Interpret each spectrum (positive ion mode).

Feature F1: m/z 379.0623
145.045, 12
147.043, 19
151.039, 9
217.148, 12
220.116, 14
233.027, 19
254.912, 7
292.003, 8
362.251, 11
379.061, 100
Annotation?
Ion formula probably C15H16NaO10+. A better scan would help confirm this. tR 1.3 min.

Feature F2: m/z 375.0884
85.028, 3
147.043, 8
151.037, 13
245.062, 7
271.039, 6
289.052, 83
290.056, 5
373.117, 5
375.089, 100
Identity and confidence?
Ion formula probably C15H19O11+. A better scan would help confirm this. tR 1.3 min.

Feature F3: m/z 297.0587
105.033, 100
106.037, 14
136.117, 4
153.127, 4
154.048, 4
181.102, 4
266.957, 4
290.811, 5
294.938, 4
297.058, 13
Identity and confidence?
Ion formula probably C13H13O8+. A better scan would help confirm this. tR 1.3 min.

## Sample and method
Organism: Citrus sinensis
MS platform: maXis 4G
Preparation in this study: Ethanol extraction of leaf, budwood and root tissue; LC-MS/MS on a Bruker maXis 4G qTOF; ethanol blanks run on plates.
Strain: Temple scion
Material: Budwood
Extract: ethanol
Disease rating: 3.5
Genotype: rootstock Cleopatra Mandarin
Setting: orchard grove
Title: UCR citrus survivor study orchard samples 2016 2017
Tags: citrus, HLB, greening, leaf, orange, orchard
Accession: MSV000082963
